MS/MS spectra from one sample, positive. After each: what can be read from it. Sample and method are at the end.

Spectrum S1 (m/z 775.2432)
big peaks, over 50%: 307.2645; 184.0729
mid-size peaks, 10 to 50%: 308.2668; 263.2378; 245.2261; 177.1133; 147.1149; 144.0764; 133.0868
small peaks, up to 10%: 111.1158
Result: Fragments with one fitting formula: 144.0764 C5H10N3O2+. Retention time: 648 s.

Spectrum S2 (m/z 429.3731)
big peaks, over 50%: 165.0909 [C10H13O2+]
mid-size peaks, 10 to 50%: 429.3732 [C29H49O2+ precursor]; 205.1221 [C13H17O2+]; 191.1075 [C12H15O2+]; 177.0901 [C11H13O2+]; 166.0935; 163.1115 [C11H15O+]; 149.0949
small peaks, up to 10%: 167.0719; 164.0830
Result: Tentative composition C29H49O2+. Retention time: 566 s.
Ranked candidates: Cc1c(C)c2c(c(C)c1O)C=CC(C)(CCCC(C)CCCC(C)CCCC(C)C)O2 as [M+H]+ 30%; Tocopherylquinone, CC1=C(C)C(=O)C(CCC(C)(O)CCCC(C)CCCC(C)CCCC(C)C)=C(C)C1=O as [M+H-H2O]+ 7%; other 63%

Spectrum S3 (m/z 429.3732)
big peaks, over 50%: 165.0905 [C10H13O2+]
mid-size peaks, 10 to 50%: 205.1209; 177.0907 [C11H13O2+]; 163.1110 [C11H15O+]
small peaks, up to 10%: 429.3755 [C29H49O2+ precursor]; 191.1060 [C12H15O2+]; 167.0732; 166.0943; 164.0840; 149.0967 [C10H13O+]
Result: Likely formula C29H48O2 ([M+H]+, ion C29H49O2+). Retention time: 553 s.
Ranked candidates for C29H48O2 [M+H]+: C=C(C)CCCC(C)CCCC(C)CCCC1(C)CCc2c(C)c(O)c(C)c(C)c2O1 30%; C=C(C)C(CCC(C)CCCC(C)C)CCC1(C)CCc2c(C)c(O)c(C)c(C)c2O1 3%; other 67%

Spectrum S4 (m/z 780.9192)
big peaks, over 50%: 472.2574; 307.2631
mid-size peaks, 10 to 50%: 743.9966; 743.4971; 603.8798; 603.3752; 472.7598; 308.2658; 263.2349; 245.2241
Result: No annotation. Retention time: 652 s.

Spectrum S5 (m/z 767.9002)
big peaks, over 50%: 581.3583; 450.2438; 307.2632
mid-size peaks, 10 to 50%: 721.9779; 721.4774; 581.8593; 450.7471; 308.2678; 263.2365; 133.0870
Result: Not annotated. Retention time: 650 s.

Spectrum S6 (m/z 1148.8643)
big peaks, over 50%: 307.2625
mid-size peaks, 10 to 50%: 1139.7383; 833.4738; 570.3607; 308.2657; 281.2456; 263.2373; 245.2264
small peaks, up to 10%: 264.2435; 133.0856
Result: Not annotated. Retention time: 655 s.

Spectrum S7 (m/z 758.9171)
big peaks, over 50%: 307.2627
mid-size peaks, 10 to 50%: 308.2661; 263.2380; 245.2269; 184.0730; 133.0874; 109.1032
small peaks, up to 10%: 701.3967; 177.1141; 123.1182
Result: Unassigned. Retention time: 651 s.

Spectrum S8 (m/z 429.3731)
big peaks, over 50%: 165.0912 [C10H13O2+]
mid-size peaks, 10 to 50%: 205.1221 [C13H17O2+]; 191.1062 [C12H15O2+]; 177.0902 [C11H13O2+]; 166.0959; 164.0839 [C10H12O2+•]; 163.1115 [C11H15O+]; 149.0967 [C10H13O+]
small peaks, up to 10%: 429.3745 [C29H49O2+ precursor]; 219.1340
Result: Likely formula C29H48O2 ([M+H]+, ion C29H49O2+). Retention time: 565 s.
Ranked candidates for C29H48O2 [M+H]+: C=C(C)CCCC(C)CCCC(C)CCCC1(C)CCc2c(C)c(O)c(C)c(C)c2O1 30%; C=C(C)C(CCC(C)CCCC(C)C)CCC1(C)CCc2c(C)c(O)c(C)c(C)c2O1 3%; other 67%

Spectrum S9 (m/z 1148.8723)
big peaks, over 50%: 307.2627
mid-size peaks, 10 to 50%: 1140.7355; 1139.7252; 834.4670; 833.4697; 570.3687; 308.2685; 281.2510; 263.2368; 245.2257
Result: No annotation. Retention time: 662 s.

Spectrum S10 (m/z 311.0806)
big peaks, over 50%: 156.0765 [C6H10N3O2+ from *Nc1cc(OC)nc(OC)n1]
mid-size peaks, 10 to 50%: 311.0804 [C12H15N4O4S+ precursor]; 245.1037 [C12H13N4O2+ (loss of H2O2S)]; 156.0108 [C6H6NO2S+ from *S(=O)(=O)c1ccc(N)cc1]; 154.0605 [C6H8N3O2+ from *Nc1cc(OC)nc(OC)n1]; 108.0452 [C6H6NO+]; 92.0499 [C6H6N+ from *c1ccc(N)cc1]
small peaks, up to 10%: 218.0257; 157.0803; 155.0687
Result: [M+H]+ of C12H14N4O4S, probably Sulfadimethoxine, COc1cc(NS(=O)(=O)c2ccc(N)cc2)nc(OC)n1. Retention time: 261 s.
Ranked candidates for C12H14N4O4S [M+H]+: Sulfadimethoxine, COc1cc(NS(=O)(=O)c2ccc(N)cc2)nc(OC)n1 79%; sulphamoprine, COc1cc(OC)nc(NS(=O)(=O)c2ccc(N)cc2)n1 9%; Sulfadoxine, COc1ncnc(NS(=O)(=O)c2ccc(N)cc2)c1OC 5%; other 7%

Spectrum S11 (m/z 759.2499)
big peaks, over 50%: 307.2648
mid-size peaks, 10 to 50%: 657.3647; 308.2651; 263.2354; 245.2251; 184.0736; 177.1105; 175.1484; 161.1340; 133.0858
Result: Unknown. Retention time: 647 s.

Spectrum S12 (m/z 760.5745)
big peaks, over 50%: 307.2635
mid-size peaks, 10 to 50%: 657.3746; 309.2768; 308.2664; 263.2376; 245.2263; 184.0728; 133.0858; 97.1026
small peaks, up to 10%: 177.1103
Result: Not annotated. Retention time: 651 s.

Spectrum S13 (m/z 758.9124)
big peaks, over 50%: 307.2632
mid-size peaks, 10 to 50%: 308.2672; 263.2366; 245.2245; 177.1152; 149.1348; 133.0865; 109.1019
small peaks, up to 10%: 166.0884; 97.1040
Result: Fragments with one fitting formula: 109.1019 C8H13+. Retention time: 660 s.

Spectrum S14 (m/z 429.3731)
big peaks, over 50%: 165.0909 [C10H13O2+]
mid-size peaks, 10 to 50%: 205.1227 [C13H17O2+]; 191.1059 [C12H15O2+]; 177.0909 [C11H13O2+]; 166.0947; 164.0836 [C10H12O2+•]
small peaks, up to 10%: 429.3736 [C29H49O2+ precursor]; 219.1381 [C14H19O2+]; 163.1114 [C11H15O+]; 149.0959 [C10H13O+]
Result: Likely formula C29H48O2 ([M+H]+, ion C29H49O2+). Class: Prenol lipids. Retention time: 583 s.
Ranked candidates for C29H48O2 [M+H]+: C=C(C)CCCC(C)CCCC(C)CCCC1(C)CCc2c(C)c(O)c(C)c(C)c2O1 30%; C=C(C)C(CCC(C)CCCC(C)C)CCC1(C)CCc2c(C)c(O)c(C)c(C)c2O1 3%; other 67%

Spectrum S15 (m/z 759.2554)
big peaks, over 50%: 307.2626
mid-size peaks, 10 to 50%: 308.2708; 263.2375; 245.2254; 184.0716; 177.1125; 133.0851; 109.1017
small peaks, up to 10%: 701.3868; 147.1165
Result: Fragments with one fitting formula: 147.1165 C11H15+, 109.1017 C8H13+. Retention time: 654 s.

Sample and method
Acquired on: maXis
Method: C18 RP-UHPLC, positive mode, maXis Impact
Run type: blank
Title: GFOP - Food - Plate15 grain
Tags: Global FoodOmics, GFOP, food, grain, metabolome, microbiome
